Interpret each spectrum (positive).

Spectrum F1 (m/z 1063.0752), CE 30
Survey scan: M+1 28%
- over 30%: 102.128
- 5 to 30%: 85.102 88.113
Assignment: Best ion formula, uncertain: C69H140NO5+. Eluted at 31.2 min.
Peak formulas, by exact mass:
85.102 C6H13+

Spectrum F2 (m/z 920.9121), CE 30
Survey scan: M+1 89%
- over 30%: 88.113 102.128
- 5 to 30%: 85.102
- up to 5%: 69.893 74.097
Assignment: Low-mass fragments fit 102.128 C6H16N+, 88.113 C5H14N+, 85.102 C6H13+. Eluted at 31.2 min.

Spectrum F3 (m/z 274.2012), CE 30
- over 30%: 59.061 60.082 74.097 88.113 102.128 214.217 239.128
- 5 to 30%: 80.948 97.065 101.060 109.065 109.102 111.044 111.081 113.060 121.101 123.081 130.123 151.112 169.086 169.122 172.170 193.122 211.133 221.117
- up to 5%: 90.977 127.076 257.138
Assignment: Best ion formula, uncertain: C14H28NO4+. The spectrum may be mixed. Eluted at 31.2 min.
Peak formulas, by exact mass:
97.065 C6H9O+
101.060 C5H9O2+
109.065 C7H9O+
109.102 C8H13+
111.044 C6H7O2+
111.081 C7H11O+
113.060 C6H9O2+
121.101 C9H13+
123.081 C8H11O+
127.076 C7H11O2+
169.122 C10H17O2+
172.170 C10H22NO+
193.122 C12H17O2+ loss of C2H11NO2
211.133 C12H19O3+ loss of C2H9NO

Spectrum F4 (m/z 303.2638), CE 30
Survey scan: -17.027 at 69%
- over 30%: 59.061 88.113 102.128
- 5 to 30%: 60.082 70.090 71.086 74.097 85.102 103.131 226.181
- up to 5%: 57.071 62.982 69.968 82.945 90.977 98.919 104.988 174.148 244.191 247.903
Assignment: Low-mass fragments fit 102.128 C6H16N+, 88.113 C5H14N+, 85.102 C6H13+, 74.097 C4H12N+, 71.086 C5H11+. Eluted at 31.2 min.

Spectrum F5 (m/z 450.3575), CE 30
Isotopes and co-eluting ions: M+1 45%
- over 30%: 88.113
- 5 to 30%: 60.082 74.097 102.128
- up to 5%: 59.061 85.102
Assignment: Formula candidates: C27H48NO4+, score 0.83. If C27H48NO4+: fragments: 102.128 C6H16N+, 88.113 C5H14N+, 74.097 C4H12N+, 60.082 C3H10N+. Eluted at 31.3 min.

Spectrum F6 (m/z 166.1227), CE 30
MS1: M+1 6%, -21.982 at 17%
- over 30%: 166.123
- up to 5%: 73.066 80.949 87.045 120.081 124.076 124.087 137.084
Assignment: Best ion formula, uncertain: C10H16NO+. Eluted at 31.3 min.

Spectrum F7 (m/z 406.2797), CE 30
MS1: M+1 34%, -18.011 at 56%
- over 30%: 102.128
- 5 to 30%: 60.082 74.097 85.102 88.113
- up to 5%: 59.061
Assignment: Best ion formula, uncertain: C20H40NO7+. Another ion of the same compound would help confirm this. Eluted at 31.3 min.
Peak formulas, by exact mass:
60.082 C3H10N+
74.097 C4H12N+
85.102 C6H13+
88.113 C5H14N+
102.128 C6H16N+

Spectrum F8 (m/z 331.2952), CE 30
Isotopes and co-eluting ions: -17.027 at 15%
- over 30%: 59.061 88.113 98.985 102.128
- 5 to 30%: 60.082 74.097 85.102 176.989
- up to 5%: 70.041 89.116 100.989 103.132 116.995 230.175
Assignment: Low-mass fragments fit 102.128 C6H16N+, 88.113 C5H14N+, 85.102 C6H13+, 74.097 C4H12N+, 60.082 C3H10N+. Eluted at 31.3 min.

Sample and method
Sample origin: Homo sapiens
Instrument: Thermo Q Exactive Orbitrap
Preparation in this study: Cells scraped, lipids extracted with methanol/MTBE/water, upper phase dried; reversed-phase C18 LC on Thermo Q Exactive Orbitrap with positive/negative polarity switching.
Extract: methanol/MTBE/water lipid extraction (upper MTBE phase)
Material: pancreatic cancer cells
Strain: MiaPaCa-2
Sample: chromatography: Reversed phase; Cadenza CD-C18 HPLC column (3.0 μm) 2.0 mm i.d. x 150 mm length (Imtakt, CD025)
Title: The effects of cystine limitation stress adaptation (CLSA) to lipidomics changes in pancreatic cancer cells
